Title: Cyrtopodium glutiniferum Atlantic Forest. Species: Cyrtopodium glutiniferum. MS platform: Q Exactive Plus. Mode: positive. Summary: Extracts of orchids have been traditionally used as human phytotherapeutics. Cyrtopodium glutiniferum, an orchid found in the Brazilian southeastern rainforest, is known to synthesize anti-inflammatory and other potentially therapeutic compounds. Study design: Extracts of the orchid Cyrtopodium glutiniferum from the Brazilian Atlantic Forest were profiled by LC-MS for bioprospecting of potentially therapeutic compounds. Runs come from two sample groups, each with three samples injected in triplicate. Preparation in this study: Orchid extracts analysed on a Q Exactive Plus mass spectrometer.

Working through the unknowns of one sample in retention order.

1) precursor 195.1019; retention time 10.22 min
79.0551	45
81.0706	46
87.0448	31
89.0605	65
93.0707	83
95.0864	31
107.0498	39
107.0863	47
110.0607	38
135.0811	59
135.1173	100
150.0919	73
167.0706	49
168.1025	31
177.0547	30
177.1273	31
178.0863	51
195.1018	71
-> C11H15O3+; most likely C11H14O3 as [M+H]+. No structure assigned. Confidence 0.84.
Peaks:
- 79.0551: C6H7+
- 81.0706: C6H9+
- 87.0448: C4H7O2+
- 93.0707: C7H9+
- 95.0864: C7H11+
- 107.0498: C7H7O+ (loss of C4H8O2)
- 107.0863: C8H11+ (loss of C3H4O3)
- 135.0811: C9H11O+ (loss of C2H4O2)
- 167.0706: C9H11O3+ (loss of C2H4)
- 195.1018: C11H15O3+ (precursor)

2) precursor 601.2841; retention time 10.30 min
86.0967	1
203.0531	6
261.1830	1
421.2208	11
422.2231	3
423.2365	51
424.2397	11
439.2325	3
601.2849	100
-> C27H46NaO13+; most likely C27H46O13 as [M+Na]+. No structure assigned.

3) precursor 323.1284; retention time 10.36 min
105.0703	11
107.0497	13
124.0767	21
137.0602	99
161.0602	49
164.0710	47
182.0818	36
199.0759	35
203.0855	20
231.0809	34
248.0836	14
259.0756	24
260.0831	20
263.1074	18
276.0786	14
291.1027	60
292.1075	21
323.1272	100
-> Precursor loses CH4O to 291.1027, C2H4O2 to 263.1074. Low-mass fragments fit 124.0767 C7H10NO+, 107.0497 C7H7O+, 105.0703 C8H9+. No confident formula. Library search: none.

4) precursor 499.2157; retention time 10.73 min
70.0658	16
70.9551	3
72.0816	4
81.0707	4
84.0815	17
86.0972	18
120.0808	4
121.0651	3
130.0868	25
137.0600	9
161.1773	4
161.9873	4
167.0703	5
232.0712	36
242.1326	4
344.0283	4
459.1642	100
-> Low-mass fragments fit 130.0868 C6H12NO2+, 86.0972 C5H12N+, 84.0815 C5H10N+, 70.0658 C4H8N+. No confident formula. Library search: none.

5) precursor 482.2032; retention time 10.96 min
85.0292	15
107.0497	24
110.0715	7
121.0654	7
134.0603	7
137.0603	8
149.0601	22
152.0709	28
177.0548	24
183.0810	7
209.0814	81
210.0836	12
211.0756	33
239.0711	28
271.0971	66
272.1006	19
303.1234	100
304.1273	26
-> Composition C23H32NO10+; not identified further. Confidence 0.98.
Peaks:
- 85.0292: C4H5O2+
- 107.0497: C7H7O+
- 121.0654: C8H9O+
- 137.0603: C8H9O2+
- 149.0601: C9H9O2+
- 152.0709: C8H10NO2+
- 177.0548: C10H9O3+
- 183.0810: C13H11O+
- 209.0814: C11H13O4+
- 211.0756: C14H11O2+
- 239.0711: C15H11O3+
- 271.0971: C16H15O4+

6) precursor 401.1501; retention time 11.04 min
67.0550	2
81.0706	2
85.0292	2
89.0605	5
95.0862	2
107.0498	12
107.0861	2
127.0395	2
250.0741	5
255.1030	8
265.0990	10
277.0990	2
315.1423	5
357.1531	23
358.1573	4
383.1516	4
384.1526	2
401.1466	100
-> Low-mass fragments fit 127.0395 C6H7O3+, 107.0861 C8H11+, 107.0498 C7H7O+, 95.0862 C7H11+, 89.0605 C4H9O2+, 85.0292 C4H5O2+, 81.0706 C6H9+, 67.0550 C5H7+. No confident formula. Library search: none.

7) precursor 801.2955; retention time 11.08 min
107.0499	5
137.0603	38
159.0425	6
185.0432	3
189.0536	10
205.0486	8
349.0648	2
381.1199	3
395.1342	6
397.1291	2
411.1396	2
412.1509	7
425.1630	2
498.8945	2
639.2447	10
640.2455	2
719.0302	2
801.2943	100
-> Precursor loses C6H10O5 to 639.2447. Low-mass fragments fit 107.0499 C7H7O+. No confident formula. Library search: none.

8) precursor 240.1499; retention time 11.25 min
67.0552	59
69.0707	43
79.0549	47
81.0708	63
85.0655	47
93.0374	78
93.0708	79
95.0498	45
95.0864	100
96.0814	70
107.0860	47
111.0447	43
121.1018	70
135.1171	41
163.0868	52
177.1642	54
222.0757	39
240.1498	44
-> Low-mass fragments fit 135.1171 C10H15+, 107.0860 C8H11+, 95.0864 C7H11+, 93.0708 C7H9+, 81.0708 C6H9+, 79.0549 C6H7+, 69.0707 C5H9+. No confident formula. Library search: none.

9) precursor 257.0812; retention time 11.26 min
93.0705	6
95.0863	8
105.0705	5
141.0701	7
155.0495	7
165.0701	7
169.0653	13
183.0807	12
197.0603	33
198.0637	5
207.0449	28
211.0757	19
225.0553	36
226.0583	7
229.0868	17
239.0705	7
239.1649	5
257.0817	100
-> C15H13O4+; most likely C15H12O4 as [M+H]+. No structure assigned. Confidence 0.76.
Peaks:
- 93.0705: C7H9+
- 105.0705: C8H9+
- 141.0701: C11H9+
- 155.0495: C11H7O+
- 165.0701: C13H9+ (loss of C2H4O4)
- 169.0653: C12H9O+ (loss of C3H4O3)
- 183.0807: C13H11O+ (loss of C2H2O3)
- 197.0603: C13H9O2+ (loss of C2H4O2)
- 211.0757: C14H11O2+ (loss of CH2O2)
- 225.0553: C14H9O3+ (loss of CH4O)
- 229.0868: C14H13O3+ (loss of CO)
- 257.0817: C15H13O4+ (precursor)

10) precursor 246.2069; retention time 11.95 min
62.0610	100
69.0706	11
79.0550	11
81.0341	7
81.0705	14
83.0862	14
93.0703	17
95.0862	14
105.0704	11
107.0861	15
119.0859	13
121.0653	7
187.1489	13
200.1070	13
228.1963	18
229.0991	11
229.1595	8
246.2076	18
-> C13H28NO3+; most likely C13H27NO3 as [M+H]+. No structure assigned. Confidence 0.76.
Chance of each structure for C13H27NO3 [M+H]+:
- CCCCCCCCC(O)CC(=O)NCCO (in silico), p=8%
- CC(O)CCCCCCCCC(=O)NCCO (in silico), p=7%
- none of these, p=85%
Peaks:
- 62.0610: C2H8NO+
- 69.0706: C5H9+
- 79.0550: C6H7+
- 81.0341: C5H5O+
- 81.0705: C6H9+
- 83.0862: C6H11+
- 93.0703: C7H9+
- 95.0862: C7H11+
- 105.0704: C8H9+
- 107.0861: C8H11+
- 119.0859: C9H11+
- 121.0653: C8H9O+
- 228.1963: C13H26NO2+ (loss of H2O)
- 246.2076: C13H28NO3+ (precursor)

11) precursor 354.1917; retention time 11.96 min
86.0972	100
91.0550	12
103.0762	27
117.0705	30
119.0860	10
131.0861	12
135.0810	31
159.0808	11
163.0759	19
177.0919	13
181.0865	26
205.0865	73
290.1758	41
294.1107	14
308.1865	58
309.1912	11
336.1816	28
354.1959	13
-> [M+H]+ of C18H27NO6; a weak lead is CCC(C)C(NC(=O)CC1CCC(=O)C1CC=CCC(=O)O)C(=O)O or something close to it. Class: Carboxylic acids and derivatives. Confidence 0.51.
Chance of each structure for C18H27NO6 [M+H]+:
- CCC(C)C(NC(=O)CC1CCC(=O)C1CC=CCC(=O)O)C(=O)O, p=38%
- none of these, p=62%
Peaks:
- 86.0972: C5H12N+
- 91.0550: C7H7+
- 103.0762: C5H11O2+
- 117.0705: C9H9+
- 119.0860: C9H11+
- 131.0861: C10H11+
- 135.0810: C9H11O+
- 159.0808: C11H11O+
- 163.0759: C10H11O2+
- 177.0919: C11H13O2+
- 181.0865: C10H13O3+
- 205.0865: C12H13O3+
- 290.1758: C17H24NO3+ (loss of CH2O2 + H2O)
- 294.1107: C15H18O6+•
- 308.1865: C17H26NO4+ (loss of CH2O2)
- 336.1816: C18H26NO5+ (loss of H2O)
- 354.1959: C18H28NO6+ (precursor)

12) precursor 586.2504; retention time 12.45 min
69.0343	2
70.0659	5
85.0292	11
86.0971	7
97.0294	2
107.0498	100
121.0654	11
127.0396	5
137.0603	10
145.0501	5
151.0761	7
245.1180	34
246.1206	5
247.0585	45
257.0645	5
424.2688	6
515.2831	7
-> Ion formula probably C27H40NO13+. Confidence 0.67.
Peaks:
- 85.0292: C4H5O2+
- 107.0498: C7H7O+
- 121.0654: C8H9O+
- 127.0396: C6H7O3+
- 137.0603: C8H9O2+
- 145.0501: C6H9O4+
- 151.0761: C9H11O2+
- 245.1180: C15H17O3+

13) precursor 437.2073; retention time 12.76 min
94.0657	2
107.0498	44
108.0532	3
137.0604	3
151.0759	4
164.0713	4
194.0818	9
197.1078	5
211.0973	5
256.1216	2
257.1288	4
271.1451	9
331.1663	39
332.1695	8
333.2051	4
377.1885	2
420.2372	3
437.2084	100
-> Low-mass fragments fit 137.0604 C8H9O2+, 107.0498 C7H7O+. Candidate ion formulas, none certain: C17H33N4O7S+, score 0.19. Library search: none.

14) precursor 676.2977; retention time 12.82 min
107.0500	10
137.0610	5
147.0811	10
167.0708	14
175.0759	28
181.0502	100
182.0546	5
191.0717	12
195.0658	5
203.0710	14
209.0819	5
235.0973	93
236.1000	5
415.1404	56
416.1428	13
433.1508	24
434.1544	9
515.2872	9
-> Ion formula probably C34H46NO13+. Confidence 0.58.
Peaks:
- 107.0500: C7H7O+
- 137.0610: C8H9O2+
- 147.0811: C10H11O+
- 167.0708: C9H11O3+
- 175.0759: C11H11O2+
- 181.0502: C9H9O4+
- 191.0717: C11H11O3+
- 195.0658: C10H11O4+
- 203.0710: C12H11O3+
- 209.0819: C11H13O4+
- 235.0973: C13H15O4+
- 415.1404: C22H23O8+
- 433.1508: C22H25O9+

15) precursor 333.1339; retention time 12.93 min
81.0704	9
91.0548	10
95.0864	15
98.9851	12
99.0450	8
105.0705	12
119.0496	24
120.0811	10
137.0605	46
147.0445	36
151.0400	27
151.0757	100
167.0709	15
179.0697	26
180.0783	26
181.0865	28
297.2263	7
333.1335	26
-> Low-mass fragments fit 137.0605 C8H9O2+, 120.0811 C8H10N+, 119.0496 C8H7O+, 105.0705 C8H9+, 99.0450 C5H7O2+, 95.0864 C7H11+, 91.0548 C7H7+, 81.0704 C6H9+. No confident formula. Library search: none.

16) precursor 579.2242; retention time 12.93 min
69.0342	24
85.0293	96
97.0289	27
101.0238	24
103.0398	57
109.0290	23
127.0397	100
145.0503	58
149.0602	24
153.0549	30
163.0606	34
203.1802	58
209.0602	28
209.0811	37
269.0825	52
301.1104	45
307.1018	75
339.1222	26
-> Low-mass fragments fit 145.0503 C6H9O4+, 127.0397 C6H7O3+, 109.0290 C6H5O2+, 103.0398 C4H7O3+, 101.0238 C4H5O3+, 97.0289 C5H5O2+, 85.0293 C4H5O2+, 69.0342 C4H5O+. No confident formula. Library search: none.

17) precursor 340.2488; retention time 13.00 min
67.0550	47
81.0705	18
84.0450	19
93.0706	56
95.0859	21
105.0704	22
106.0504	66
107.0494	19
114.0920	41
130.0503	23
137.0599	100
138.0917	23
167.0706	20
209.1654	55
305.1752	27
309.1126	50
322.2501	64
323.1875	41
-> Ion formula probably C19H34NO4+. Confidence 0.83.
Peaks:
- 67.0550: C5H7+
- 81.0705: C6H9+
- 84.0450: C4H6NO+
- 93.0706: C7H9+
- 95.0859: C7H11+
- 105.0704: C8H9+
- 106.0504: C3H8NO3+
- 107.0494: C7H7O+
- 114.0920: C6H12NO+
- 130.0503: C5H8NO3+
- 137.0599: C8H9O2+
- 138.0917: C8H12NO+
- 167.0706: C9H11O3+

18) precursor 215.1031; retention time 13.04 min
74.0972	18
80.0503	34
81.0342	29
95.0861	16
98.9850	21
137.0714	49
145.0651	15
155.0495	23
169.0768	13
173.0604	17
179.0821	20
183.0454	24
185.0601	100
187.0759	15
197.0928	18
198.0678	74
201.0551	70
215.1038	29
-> Composition C9H15N2O4+; not identified further. A better scan would help confirm this. Some main peaks are unassigned, so the spectrum may be mixed.

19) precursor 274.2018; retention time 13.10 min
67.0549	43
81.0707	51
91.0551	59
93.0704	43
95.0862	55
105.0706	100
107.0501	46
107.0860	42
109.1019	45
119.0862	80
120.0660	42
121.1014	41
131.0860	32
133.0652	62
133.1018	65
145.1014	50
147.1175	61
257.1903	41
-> C14H28NO4+; most likely C14H27NO4 as [M+H]+. No structure assigned. Confidence 0.72.
Peaks:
- 67.0549: C5H7+
- 81.0707: C6H9+
- 91.0551: C7H7+
- 93.0704: C7H9+
- 95.0862: C7H11+
- 105.0706: C8H9+
- 107.0501: C7H7O+
- 107.0860: C8H11+
- 109.1019: C8H13+
- 119.0862: C9H11+
- 120.0660: C4H10NO3+
- 121.1014: C9H13+
- 131.0860: C10H11+
- 133.0652: C9H9O+
- 133.1018: C10H13+
- 145.1014: C11H13+
- 147.1175: C11H15+

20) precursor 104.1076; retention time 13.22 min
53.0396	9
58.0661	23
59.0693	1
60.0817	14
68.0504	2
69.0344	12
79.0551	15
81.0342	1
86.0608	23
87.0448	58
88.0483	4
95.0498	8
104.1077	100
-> Composition C5H14NO+; not identified further.

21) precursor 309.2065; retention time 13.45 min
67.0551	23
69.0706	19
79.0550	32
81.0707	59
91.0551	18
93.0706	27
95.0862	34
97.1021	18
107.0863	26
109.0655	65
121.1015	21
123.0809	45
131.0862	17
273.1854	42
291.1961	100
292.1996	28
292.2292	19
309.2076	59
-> Composition C18H29O4+; not identified further. Confidence 1.00.
Peaks:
- 67.0551: C5H7+
- 69.0706: C5H9+
- 79.0550: C6H7+
- 81.0707: C6H9+
- 91.0551: C7H7+
- 93.0706: C7H9+
- 95.0862: C7H11+
- 97.1021: C7H13+
- 107.0863: C8H11+
- 109.0655: C7H9O+
- 121.1015: C9H13+
- 123.0809: C8H11O+
- 131.0862: C10H11+
- 309.2076: C18H29O4+ (precursor)

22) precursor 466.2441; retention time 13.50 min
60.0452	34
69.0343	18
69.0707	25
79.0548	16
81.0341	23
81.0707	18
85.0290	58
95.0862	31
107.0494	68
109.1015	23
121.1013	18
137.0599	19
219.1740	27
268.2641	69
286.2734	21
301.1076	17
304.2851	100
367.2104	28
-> Ion formula probably C24H36NO8+. A better scan would help confirm this. Confidence 0.79.
Peaks:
- 69.0343: C4H5O+
- 69.0707: C5H9+
- 79.0548: C6H7+
- 81.0341: C5H5O+
- 81.0707: C6H9+
- 85.0290: C4H5O2+
- 95.0862: C7H11+
- 107.0494: C7H7O+
- 109.1015: C8H13+
- 121.1013: C9H13+
- 137.0599: C8H9O2+

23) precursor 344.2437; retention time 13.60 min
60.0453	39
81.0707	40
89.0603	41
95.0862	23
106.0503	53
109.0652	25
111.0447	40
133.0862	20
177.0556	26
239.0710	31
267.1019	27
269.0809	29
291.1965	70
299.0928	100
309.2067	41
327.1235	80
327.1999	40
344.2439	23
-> Ion formula probably C18H34NO5+. Confidence 0.79.
Peaks:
- 60.0453: C2H6NO+
- 81.0707: C6H9+
- 95.0862: C7H11+
- 106.0503: C3H8NO3+
- 109.0652: C7H9O+
- 111.0447: C6H7O2+
- 177.0556: C10H9O3+
- 291.1965: C18H27O3+ (loss of 2 H2O + NH3)
- 344.2439: C18H34NO5+ (precursor)

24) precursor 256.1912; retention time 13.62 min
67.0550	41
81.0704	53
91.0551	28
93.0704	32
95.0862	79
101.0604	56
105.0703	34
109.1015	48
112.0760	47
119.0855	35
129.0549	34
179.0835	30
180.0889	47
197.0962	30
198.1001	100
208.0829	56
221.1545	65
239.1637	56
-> Ion formula probably C14H26NO3+. Confidence 0.90.
Peaks:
- 67.0550: C5H7+
- 81.0704: C6H9+
- 91.0551: C7H7+
- 93.0704: C7H9+
- 95.0862: C7H11+
- 101.0604: C5H9O2+
- 105.0703: C8H9+
- 109.1015: C8H13+
- 119.0855: C9H11+
- 129.0549: C6H9O3+
- 221.1545: C14H21O2+ (loss of H2O + NH3)

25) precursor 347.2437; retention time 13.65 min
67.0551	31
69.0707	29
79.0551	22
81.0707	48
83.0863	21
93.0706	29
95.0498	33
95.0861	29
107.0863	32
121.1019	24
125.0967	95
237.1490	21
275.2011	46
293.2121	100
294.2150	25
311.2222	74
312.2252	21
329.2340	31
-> C18H35O6+; most likely C18H34O6 as [M+H]+. No structure assigned. Confidence 0.89.
Peaks:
- 67.0551: C5H7+
- 69.0707: C5H9+
- 79.0551: C6H7+
- 81.0707: C6H9+
- 83.0863: C6H11+
- 93.0706: C7H9+
- 95.0498: C6H7O+
- 95.0861: C7H11+
- 107.0863: C8H11+
- 121.1019: C9H13+
- 125.0967: C8H13O+
- 293.2121: C18H29O3+ (loss of 3 H2O)
- 329.2340: C18H33O5+ (loss of H2O)
